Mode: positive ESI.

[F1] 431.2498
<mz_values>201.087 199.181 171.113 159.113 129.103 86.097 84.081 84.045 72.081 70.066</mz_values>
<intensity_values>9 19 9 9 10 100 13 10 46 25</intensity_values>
<annotation>"C8H13N2O4+" "C11H23N2O+" "C8H15N2O2+" "C7H15N2O2+" "C6H13N2O+" "C5H12N+" "C5H10N+" "C4H6NO+" "C4H10N+" "C4H8N+"</annotation>
Interpretation: [M+H]+ of C19H34N4O7; a weak lead is CCC(C)C(N)C(=O)NC(C)C(=O)NC(C(=O)NC(CCC(=O)O)C(=O)O)C(C)C or something close to it. Retention time: 1.9 min.

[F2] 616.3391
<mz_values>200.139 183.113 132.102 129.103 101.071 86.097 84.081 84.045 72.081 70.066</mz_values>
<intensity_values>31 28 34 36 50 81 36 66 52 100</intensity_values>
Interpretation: By mass alone: 101.071 C4H9N2O+, 86.097 C5H12N+, 84.081 C5H10N+, 84.045 C4H6NO+, 72.081 C4H10N+, 70.066 C4H8N+. Often a marker: 86.097 (leucine or isoleucine immonium), 84.081 (lysine or pipecolate immonium), 84.045 (glutamate or glutamine fragment); isomers are possible. Retention time: 1.9 min.

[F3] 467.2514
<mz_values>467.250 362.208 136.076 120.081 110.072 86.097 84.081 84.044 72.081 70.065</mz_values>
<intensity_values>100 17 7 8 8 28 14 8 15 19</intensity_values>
<annotation>"C22H35N4O7+ (precursor)" "C19H28N3O4+ (C3H7NO3 lost)" "C8H10NO+" "C8H10N+" "C5H8N3+" "C5H12N+" "C5H10N+" "C4H6NO+" "C4H10N+" "C4H8N+"</annotation>
Interpretation: Tentative composition C22H35N4O7+. Retention time: 1.8 min.

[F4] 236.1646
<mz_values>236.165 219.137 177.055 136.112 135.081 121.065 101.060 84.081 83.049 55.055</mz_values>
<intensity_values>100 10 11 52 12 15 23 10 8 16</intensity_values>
<annotation>"C14H22NO2+ (precursor)" "C14H19O2+ (NH3 lost)" "" "C9H14N+ (C5H8O2 lost)" "C9H11O+ (C5H11NO lost)" "C8H9O+ (C6H13NO lost)" "C5H9O2+ (C9H13N lost)" "C5H10N+ (C9H12O2 lost)" "C5H7O+ (C9H15NO lost)" "C4H7+ (C10H15NO2 lost)"</annotation>
Interpretation: Likely formula C14H21NO2 ([M+H]+, ion C14H22NO2+). Retention time: 1.9 min.

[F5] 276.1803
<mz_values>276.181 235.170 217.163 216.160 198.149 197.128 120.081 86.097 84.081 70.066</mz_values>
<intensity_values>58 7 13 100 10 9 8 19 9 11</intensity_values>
<annotation>"C13H26NO5+ (precursor)" "" "" "C11H22NO3+ (C2H4O2 lost)" "C11H20NO2+ (C2H6O3 lost)" "" "C8H10N+ (C5H16O5 lost)" "C5H12N+ (C8H14O5 lost)" "C5H10N+ (C8H16O5 lost)" "C4H8N+"</annotation>
Interpretation: Likely formula C13H25NO5 ([M+H]+, ion C13H26NO5+). Retention time: 1.9 min.

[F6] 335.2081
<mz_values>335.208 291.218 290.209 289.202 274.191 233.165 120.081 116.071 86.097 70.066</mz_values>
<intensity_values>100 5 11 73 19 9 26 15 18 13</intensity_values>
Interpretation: Formula candidates: C17H27N4O3+ (97% of fragment height). The first would be C17H26N4O3 as [M+H]+. If C17H27N4O3+: assigned ions: 291.218 C16H27N4O+, 289.202 C16H25N4O+, 274.191 C16H24N3O+, 233.165 C14H21N2O+, 120.081 C8H10N+, 116.071 C5H10NO2+, 86.097 C5H12N+, 70.066 C4H8N+. Neutral losses: CH2O2 to 289.202. Retention time: 1.9 min.

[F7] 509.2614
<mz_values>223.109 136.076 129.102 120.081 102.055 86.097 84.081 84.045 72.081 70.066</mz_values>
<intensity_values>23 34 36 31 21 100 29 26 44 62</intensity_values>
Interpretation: By mass alone: 120.081 C8H10N+, 102.055 C4H8NO2+, 86.097 C5H12N+, 84.081 C5H10N+, 84.045 C4H6NO+, 72.081 C4H10N+, 70.066 C4H8N+. Often a marker: 120.081 (phenylalanine immonium), 86.097 (leucine or isoleucine immonium), 84.081 (lysine or pipecolate immonium); isomers are possible. Retention time: 1.9 min.

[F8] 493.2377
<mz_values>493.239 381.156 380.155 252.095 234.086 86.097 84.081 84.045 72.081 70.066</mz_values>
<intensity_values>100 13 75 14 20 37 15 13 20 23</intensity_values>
<annotation>"C20H34N6NaO7+ (precursor)" "" "" "" "C9H13N3NaO3+" "C5H12N+" "C5H10N+" "C4H6NO+" "C4H10N+" "C4H8N+"</annotation>
Interpretation: Tentative composition C20H34N6NaO7+. Retention time: 1.7 min.

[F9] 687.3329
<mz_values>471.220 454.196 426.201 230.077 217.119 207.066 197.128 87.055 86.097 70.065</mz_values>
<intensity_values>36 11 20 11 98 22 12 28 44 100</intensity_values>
<annotation>"" "C19H28N5O8+" "C18H28N5O7+" "C8H12N3O5+" "" "" "C10H17N2O2+" "C3H7N2O+" "C5H12N+" "C4H8N+"</annotation>
Interpretation: Likely formula C28H46N8O12 ([M+H]+, ion C28H47N8O12+). Class: Polypeptides. Retention time: 1.8 min.

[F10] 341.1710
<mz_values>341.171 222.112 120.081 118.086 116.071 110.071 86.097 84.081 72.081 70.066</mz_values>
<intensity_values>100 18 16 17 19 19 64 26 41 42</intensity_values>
<annotation>"C16H25N2O6+ (precursor)" "C12H16NO3+ (C4H9NO3 lost)" "C8H10N+" "C5H12NO2+" "C5H10NO2+" "" "C5H12N+" "C5H10N+" "C4H10N+" "C4H8N+"</annotation>
Interpretation: Likely formula C16H24N2O6 ([M+H]+, ion C16H25N2O6+). Retention time: 1.8 min.
Candidates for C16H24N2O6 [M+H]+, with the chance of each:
  Miridesap, O=C(O)C1CCCN1C(=O)CCCCC(=O)N1CCCC1C(=O)O: 11%
  not listed: 89%

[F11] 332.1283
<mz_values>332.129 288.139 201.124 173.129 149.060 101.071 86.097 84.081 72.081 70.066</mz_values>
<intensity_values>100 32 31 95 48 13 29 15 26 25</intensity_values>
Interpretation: Formula candidates: C13H22N3O5S+ (93% of fragment height). Neutral losses: CO2 to 288.139. By mass alone: 101.071 C4H9N2O+, 86.097 C5H12N+, 84.081 C5H10N+, 72.081 C4H10N+, 70.066 C4H8N+. Often a marker: 86.097 (leucine or isoleucine immonium), 84.081 (lysine or pipecolate immonium), 70.066 (proline immonium); isomers are possible. Retention time: 1.8 min.

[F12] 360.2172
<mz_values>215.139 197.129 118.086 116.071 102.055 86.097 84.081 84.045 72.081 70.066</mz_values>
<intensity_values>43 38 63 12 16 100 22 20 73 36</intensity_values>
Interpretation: By mass alone: 118.086 C5H12NO2+, 116.071 C5H10NO2+, 102.055 C4H8NO2+, 86.097 C5H12N+, 84.081 C5H10N+, 84.045 C4H6NO+, 72.081 C4H10N+, 70.066 C4H8N+. Often a marker: 86.097 (leucine or isoleucine immonium), 84.081 (lysine or pipecolate immonium), 84.045 (glutamate or glutamine fragment); isomers are possible. Retention time: 1.9 min.

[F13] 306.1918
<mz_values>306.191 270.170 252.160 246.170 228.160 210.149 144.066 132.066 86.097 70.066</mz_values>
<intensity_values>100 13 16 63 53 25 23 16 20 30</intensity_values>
<annotation>"C14H28NO6+ (precursor)" "C14H24NO4+ (2 H2O lost)" "C14H22NO3+ (3 H2O lost)" "C12H24NO4+ (C2H4O2 lost)" "C12H22NO3+ (C2H6O3 lost)" "C12H20NO2+ (C2H8O4 lost)" "C6H10NO3+ (C8H18O3 lost)" "C5H10NO3+ (C9H18O3 lost)" "C5H12N+" "C4H8N+"</annotation>
Interpretation: Likely formula C14H27NO6 ([M+H]+, ion C14H28NO6+). Retention time: 1.9 min.

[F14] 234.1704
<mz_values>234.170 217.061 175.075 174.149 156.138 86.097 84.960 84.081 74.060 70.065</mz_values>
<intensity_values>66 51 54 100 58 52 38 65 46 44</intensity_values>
<annotation>"C11H24NO4+ (precursor)" "" "" "C9H20NO2+ (C2H4O2 lost)" "C9H18NO+ (C2H6O3 lost)" "C5H12N+ (C6H12O4 lost)" "" "C5H10N+ (C6H14O4 lost)" "C3H8NO+ (C8H16O3 lost)" "C4H8N+ (C7H16O4 lost)"</annotation>
Interpretation: Likely formula C11H23NO4 ([M+H]+, ion C11H24NO4+). Retention time: 1.8 min.
Candidates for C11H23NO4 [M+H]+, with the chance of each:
  COC(=O)C(NCC(C)(CO)CO)C(C)C: 16%
  not listed: 84%

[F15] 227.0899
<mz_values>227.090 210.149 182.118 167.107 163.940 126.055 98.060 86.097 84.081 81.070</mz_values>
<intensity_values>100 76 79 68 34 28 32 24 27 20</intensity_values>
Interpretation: By mass alone: 84.081 C5H10N+, 81.070 C6H9+. Often a marker: 84.081 (lysine or pipecolate immonium); isomers are possible. Retention time: 1.9 min.

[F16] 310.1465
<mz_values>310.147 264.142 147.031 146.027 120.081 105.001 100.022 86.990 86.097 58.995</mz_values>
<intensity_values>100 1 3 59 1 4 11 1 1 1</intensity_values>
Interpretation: Formula candidates: C16H24NO3S+ (96% of fragment height). The first would be C16H23NO3S as [M+H]+. If C16H24NO3S+: main product ions: 146.027 C5H8NO2S+, 105.001 C3H5O2S+, 100.022 C4H6NS+. Retention time: 1.7 min.

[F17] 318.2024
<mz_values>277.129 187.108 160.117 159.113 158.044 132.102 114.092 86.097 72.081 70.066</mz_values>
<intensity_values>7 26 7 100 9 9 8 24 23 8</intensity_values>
<annotation>"" "C8H15N2O3+ (C6H13NO2 lost)" "" "C7H15N2O2+ (C7H13NO3 lost)" "C6H8NO4+ (C8H20N2O lost)" "C6H14NO2+ (C8H14N2O3 lost)" "C6H12NO+" "C5H12N+" "C4H10N+" "C4H8N+"</annotation>
Interpretation: [M+H]+ of C14H27N3O5; a weak lead is Ser-Val-Leu, CC(C)CC(NC(=O)C(NC(=O)C(N)CO)C(C)C)C(=O)O or something close to it. Class: Carboxylic acids and derivatives. Retention time: 1.8 min.
Candidates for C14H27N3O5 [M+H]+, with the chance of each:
  Ser-Val-Ile, CCC(C)C(NC(=O)C(NC(=O)C(N)CO)C(C)C)C(=O)O: 20%
  Ser-Val-Leu, CC(C)CC(NC(=O)C(NC(=O)C(N)CO)C(C)C)C(=O)O: 15%
  Ser-Leu-Val, CC(C)CC(NC(=O)C(N)CO)C(=O)NC(C(=O)O)C(C)C: 7%
  not listed: 58%

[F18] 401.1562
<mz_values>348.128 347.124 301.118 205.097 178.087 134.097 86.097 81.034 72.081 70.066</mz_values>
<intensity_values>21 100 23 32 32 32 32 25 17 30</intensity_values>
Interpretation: Formula candidates: C17H25N2O9+ (92% of fragment height). The first would be C17H24N2O9 as [M+H]+. If C17H25N2O9+: fragment formulas: 347.124 C17H19N2O6+, 301.118 C16H17N2O4+, 205.097 C11H13N2O2+, 178.087 C10H12NO2+, 134.097 C9H12N+, 86.097 C5H12N+, 81.034 C5H5O+, 72.081 C4H10N+, 70.066 C4H8N+. Neutral losses: 3 H2O to 347.124. Retention time: 1.8 min.

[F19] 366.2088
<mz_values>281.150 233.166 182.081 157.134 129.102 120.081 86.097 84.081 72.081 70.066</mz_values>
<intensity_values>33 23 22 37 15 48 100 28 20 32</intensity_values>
<annotation>"" "" "C9H12NO3+ (C5H21NaO5 lost)" "" "" "C8H10N+" "C5H12N+" "C5H10N+" "C4H10N+" "C4H8N+"</annotation>
Interpretation: Tentative composition C14H33NNaO8+. Another ion of the same compound would help confirm this. Retention time: 1.8 min.

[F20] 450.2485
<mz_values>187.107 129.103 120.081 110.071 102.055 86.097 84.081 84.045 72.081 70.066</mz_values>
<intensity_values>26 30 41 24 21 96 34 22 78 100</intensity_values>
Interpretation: By mass alone: 120.081 C8H10N+, 102.055 C4H8NO2+, 86.097 C5H12N+, 84.081 C5H10N+, 84.045 C4H6NO+, 72.081 C4H10N+, 70.066 C4H8N+. Often a marker: 120.081 (phenylalanine immonium), 86.097 (leucine or isoleucine immonium), 84.081 (lysine or pipecolate immonium); isomers are possible. Retention time: 1.9 min.

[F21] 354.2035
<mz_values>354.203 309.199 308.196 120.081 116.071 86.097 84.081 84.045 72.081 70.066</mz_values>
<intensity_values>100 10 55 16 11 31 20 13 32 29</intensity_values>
<annotation>"C17H28N3O5+ (precursor)" "" "C16H26N3O3+ (CH2O2 lost)" "C8H10N+" "C5H10NO2+" "C5H12N+" "C5H10N+" "C4H6NO+" "C4H10N+" "C4H8N+"</annotation>
Interpretation: Tentative composition C17H28N3O5+. Another ion of the same compound would help confirm this. Retention time: 1.9 min.

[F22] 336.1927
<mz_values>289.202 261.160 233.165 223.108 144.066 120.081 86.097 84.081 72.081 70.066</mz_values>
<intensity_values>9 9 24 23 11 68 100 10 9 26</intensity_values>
<annotation>"" "C15H21N2O2+ (C2H5NO2 lost)" "C14H21N2O+ (C3H5NO3 lost)" "C11H15N2O3+ (C6H11NO lost)" "C6H10NO3+ (C11H16N2O lost)" "C8H10N+" "C5H12N+" "C5H10N+" "C4H10N+" "C4H8N+"</annotation>
Interpretation: [M+H]+ of C17H25N3O4; a weak lead is Leu-Phe-Gly, CC(C)CC(N)C(=O)NC(Cc1ccccc1)C(=O)NCC(=O)O or something close to it. Class: Polypeptides. Retention time: 1.9 min.
Candidates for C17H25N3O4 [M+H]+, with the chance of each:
  Leu-Phe-Gly, CC(C)CC(N)C(=O)NC(Cc1ccccc1)C(=O)NCC(=O)O: 38%
  Ile-Phe-Gly, CCC(C)C(N)C(=O)NC(Cc1ccccc1)C(=O)NCC(=O)O: 7%
  not listed: 55%

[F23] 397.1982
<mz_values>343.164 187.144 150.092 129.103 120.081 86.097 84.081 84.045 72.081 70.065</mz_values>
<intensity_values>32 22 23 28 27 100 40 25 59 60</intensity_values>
<annotation>"C19H23N2O4+ (3 H2O lost)" "C9H19N2O2+" "C9H12NO+" "C6H13N2O+" "C8H10N+" "C5H12N+" "C5H10N+" "C4H6NO+" "C4H10N+" "C4H8N+"</annotation>
Interpretation: Likely formula C19H28N2O7 ([M+H]+, ion C19H29N2O7+). This scan alone may not settle the call. Retention time: 1.8 min.

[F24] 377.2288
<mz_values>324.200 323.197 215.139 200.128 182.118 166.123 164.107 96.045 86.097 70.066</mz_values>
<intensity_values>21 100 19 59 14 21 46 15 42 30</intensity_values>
<annotation>"" "C17H27N2O4+ (3 H2O lost)" "C10H19N2O3+ (C7H14O4 lost)" "C10H18NO3+ (C7H15NO4 lost)" "C10H16NO2+ (C7H17NO5 lost)" "C10H16NO+" "C10H14NO+" "C5H6NO+" "C5H12N+" "C4H8N+"</annotation>
Interpretation: Likely formula C17H32N2O7 ([M+H]+, ion C17H33N2O7+). Class: Carboxylic acids and derivatives. Retention time: 1.8 min.

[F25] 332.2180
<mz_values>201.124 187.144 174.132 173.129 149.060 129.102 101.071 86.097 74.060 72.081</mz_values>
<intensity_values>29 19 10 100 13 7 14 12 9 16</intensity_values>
<annotation>"C9H17N2O3+ (C6H13NO2 lost)" "C9H19N2O2+ (C6H11NO3 lost)" "" "C8H17N2O2+ (C7H13NO3 lost)" "C9H9O2+ (C6H21N3O3 lost)" "C6H13N2O+" "C4H9N2O+" "C5H12N+" "C3H8NO+" "C4H10N+"</annotation>
Interpretation: Likely formula C15H29N3O5 ([M+H]+, ion C15H30N3O5+). Class: Carboxylic acids and derivatives. Retention time: 1.8 min.
Candidates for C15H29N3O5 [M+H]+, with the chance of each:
  Thr-Val-Ile, CCC(C)C(NC(=O)C(NC(=O)C(N)C(C)O)C(C)C)C(=O)O: 19%
  Thr-Val-Leu, CC(C)CC(NC(=O)C(NC(=O)C(N)C(C)O)C(C)C)C(=O)O: 17%
  not listed: 64%

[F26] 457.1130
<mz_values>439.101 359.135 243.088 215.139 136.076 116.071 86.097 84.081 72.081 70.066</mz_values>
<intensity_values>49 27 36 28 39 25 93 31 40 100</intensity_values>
<annotation>"C17H20N4O8P+ (H2O lost)" "C17H19N4O5+ (H3PO4 lost)" "" "" "C8H10NO+" "C5H10NO2+" "C5H12N+" "C5H10N+" "C4H10N+" "C4H8N+"</annotation>
Interpretation: [M+H]+ of C17H21N4O9P; best candidate, uncertain: flavin mononucleotide, Cc1cc2nc3c(O)nc(=O)nc-3n(CC(O)C(O)C(O)COP(=O)(O)O)c2cc1C. Class: Pteridines and derivatives. Retention time: 1.9 min.
Candidates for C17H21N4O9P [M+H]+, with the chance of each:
  flavin mononucleotide, Cc1cc2nc3c(O)nc(=O)nc-3n(CC(O)C(O)C(O)COP(=O)(O)O)c2cc1C: 61%
  Cc1cc2nc3c(=O)[nH]c(=O)nc-3n(CC(O)C(OP(=O)(O)O)C(O)CO)c2cc1C: 14%
  Cc1cc2nc3c(=O)[nH]c(=O)nc-3n(CC(O)C(O)C(CO)OP(=O)(O)O)c2cc1C: 9%
  Cc1ccc2c(nc3c(=O)[nH]c(=O)nc-3n2CC(O)C(O)C(O)COP(=O)(O)O)c1C: 6%
  Cc1cc2nc3c(=O)n(P(=O)(O)O)c(=O)nc-3n(CC(O)C(O)C(O)CO)c2cc1C: 5%
  not listed: 5%

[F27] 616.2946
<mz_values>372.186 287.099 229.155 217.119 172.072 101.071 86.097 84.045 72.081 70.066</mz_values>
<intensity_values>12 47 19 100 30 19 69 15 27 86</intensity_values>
<annotation>"" "" "C11H21N2O3+" "" "C6H10N3O3+" "C4H9N2O+" "C5H12N+" "C4H6NO+" "C4H10N+" "C4H8N+"</annotation>
Interpretation: Likely formula C25H41N7O11 ([M+H]+, ion C25H42N7O11+). This scan alone may not settle the call. Retention time: 1.8 min.

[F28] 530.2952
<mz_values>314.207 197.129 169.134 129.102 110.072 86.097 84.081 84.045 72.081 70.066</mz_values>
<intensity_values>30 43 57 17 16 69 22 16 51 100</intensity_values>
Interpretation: By mass alone: 86.097 C5H12N+, 84.081 C5H10N+, 84.045 C4H6NO+, 72.081 C4H10N+, 70.066 C4H8N+. Often a marker: 86.097 (leucine or isoleucine immonium), 84.081 (lysine or pipecolate immonium), 84.045 (glutamate or glutamine fragment); isomers are possible. Retention time: 1.9 min.

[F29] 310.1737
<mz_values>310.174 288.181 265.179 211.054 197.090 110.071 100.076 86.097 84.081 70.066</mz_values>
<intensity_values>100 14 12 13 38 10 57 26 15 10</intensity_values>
<annotation>"C13H25N3NaO4+ (precursor)" "" "" "" "C7H14N2NaO3+ (C6H11NO lost)" "C5H8N3+" "C5H10NO+" "C5H12N+" "C5H10N+" "C4H8N+"</annotation>
Interpretation: Tentative composition C13H25N3NaO4+. Retention time: 1.8 min.

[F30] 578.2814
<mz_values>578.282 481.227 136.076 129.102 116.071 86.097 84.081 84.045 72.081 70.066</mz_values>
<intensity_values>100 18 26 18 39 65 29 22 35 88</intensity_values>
<annotation>"C25H41N5NaO9+ (precursor)" "" "C8H10NO+" "C6H13N2O+" "C5H10NO2+" "C5H12N+" "C5H10N+" "C4H6NO+" "C4H10N+" "C4H8N+"</annotation>
Interpretation: Likely formula C25H41N5O9 ([M+Na]+, ion C25H41N5NaO9+). This scan alone may not settle the call. Retention time: 1.9 min.

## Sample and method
Species: Mus musculus
Mass spectrometer: Q Exactive
Sample: material: feces; strain: C57BL/6N; method: C18 UHPLC, Q Exactive, positive mode
Study: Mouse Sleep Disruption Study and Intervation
Keywords: Sleep Disruption
MassIVE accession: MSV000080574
